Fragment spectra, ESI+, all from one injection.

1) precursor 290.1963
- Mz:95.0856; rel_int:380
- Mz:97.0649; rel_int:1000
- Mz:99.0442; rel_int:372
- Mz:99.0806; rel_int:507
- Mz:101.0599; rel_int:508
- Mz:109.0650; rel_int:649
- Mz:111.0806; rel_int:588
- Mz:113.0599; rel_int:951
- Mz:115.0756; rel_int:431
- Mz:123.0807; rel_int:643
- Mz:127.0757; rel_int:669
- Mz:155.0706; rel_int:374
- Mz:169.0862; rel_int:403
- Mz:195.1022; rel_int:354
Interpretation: Ion C14H28NO5+, likely [M+NH4]+ of C14H24O5; structure open. This scan alone may not settle the call. RT = 3.0 min

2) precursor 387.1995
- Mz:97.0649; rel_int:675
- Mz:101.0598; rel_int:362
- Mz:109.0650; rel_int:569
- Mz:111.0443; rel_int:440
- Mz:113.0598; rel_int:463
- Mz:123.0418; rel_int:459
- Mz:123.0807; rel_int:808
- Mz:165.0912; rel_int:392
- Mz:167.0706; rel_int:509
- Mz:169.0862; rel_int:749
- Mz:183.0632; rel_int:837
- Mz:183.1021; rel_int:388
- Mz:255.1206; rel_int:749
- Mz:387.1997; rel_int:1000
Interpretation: Ion C17H32NaO8+, likely [M+Na]+ of C17H32O8; structure open. This scan alone may not settle the call. RT = 3.0 min

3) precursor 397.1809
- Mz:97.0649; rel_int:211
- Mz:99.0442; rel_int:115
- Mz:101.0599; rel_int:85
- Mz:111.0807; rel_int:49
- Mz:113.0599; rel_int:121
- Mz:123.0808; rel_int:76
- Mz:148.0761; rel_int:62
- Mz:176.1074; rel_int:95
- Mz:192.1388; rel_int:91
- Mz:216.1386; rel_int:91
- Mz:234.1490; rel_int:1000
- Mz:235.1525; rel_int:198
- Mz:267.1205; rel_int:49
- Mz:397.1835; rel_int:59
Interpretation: Best ion formula, uncertain: C19H29N2O5S+. This scan alone may not settle the call. RT = 3.0 min

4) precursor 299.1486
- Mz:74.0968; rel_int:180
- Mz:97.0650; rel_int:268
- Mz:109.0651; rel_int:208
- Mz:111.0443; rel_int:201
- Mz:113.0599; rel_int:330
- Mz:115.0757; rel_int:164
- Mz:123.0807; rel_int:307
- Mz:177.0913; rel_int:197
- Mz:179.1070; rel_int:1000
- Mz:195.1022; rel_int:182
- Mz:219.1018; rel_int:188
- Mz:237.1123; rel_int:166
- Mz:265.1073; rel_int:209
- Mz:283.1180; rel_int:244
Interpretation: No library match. No formula scored well. Low-mass fragments fit 115.0757 C6H11O2+, 113.0599 C6H9O2+, 111.0443 C6H7O2+, 109.0651 C7H9O+, 97.0650 C6H9O+, 74.0968 C4H12N+. RT = 3.0 min

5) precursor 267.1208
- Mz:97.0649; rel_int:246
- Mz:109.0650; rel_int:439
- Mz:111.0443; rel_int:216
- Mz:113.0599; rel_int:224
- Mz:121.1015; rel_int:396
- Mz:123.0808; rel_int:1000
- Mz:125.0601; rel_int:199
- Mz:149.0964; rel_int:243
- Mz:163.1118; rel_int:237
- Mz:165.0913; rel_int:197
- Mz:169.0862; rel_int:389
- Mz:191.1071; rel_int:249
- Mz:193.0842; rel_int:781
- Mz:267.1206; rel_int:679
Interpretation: Ion C12H20NaO5+, likely [M+Na]+ of C12H20O5; structure open. RT = 3.0 min

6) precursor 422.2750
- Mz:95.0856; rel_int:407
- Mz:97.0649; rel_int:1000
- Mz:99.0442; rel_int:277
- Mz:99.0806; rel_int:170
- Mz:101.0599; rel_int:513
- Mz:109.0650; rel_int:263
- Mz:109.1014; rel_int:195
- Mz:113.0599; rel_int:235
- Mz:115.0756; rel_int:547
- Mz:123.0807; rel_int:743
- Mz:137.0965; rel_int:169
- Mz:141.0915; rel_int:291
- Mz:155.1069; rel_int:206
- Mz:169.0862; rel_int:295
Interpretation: Ion C20H40NO8+, likely [M+NH4]+ of C20H36O8; structure open. RT = 3.0 min

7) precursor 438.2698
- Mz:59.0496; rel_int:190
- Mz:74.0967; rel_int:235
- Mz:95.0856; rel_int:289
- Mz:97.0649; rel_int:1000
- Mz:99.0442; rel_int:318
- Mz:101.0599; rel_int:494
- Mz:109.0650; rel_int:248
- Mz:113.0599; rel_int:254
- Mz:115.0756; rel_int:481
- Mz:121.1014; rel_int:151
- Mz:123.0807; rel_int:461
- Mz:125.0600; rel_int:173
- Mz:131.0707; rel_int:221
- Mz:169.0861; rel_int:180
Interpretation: Assigned ions: 115.0756 C6H11O2+, 113.0599 C6H9O2+, 101.0599 C5H9O2+, 99.0442 C5H7O2+, 97.0649 C6H9O+, 95.0856 C7H11+. Best ion formula, uncertain: C20H40NO9+. RT = 3.0 min

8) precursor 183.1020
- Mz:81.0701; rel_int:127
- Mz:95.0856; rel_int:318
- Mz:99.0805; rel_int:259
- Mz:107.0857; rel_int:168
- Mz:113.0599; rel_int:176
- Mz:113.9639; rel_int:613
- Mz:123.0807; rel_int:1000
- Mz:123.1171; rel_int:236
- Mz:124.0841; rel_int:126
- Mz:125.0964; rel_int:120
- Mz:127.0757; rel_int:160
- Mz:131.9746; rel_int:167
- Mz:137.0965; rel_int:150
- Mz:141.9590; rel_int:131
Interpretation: Ion C10H15O3+, likely [M+H]+ of C10H14O3; structure open. RT = 3.0 min

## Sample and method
Species: Mus musculus
Instrument: Q Exactive
Sample metadata: treatment: mono-colonized with Prevotella copri; material: feces
Data set: Mono-Colonized GF Reporter Mice
Repository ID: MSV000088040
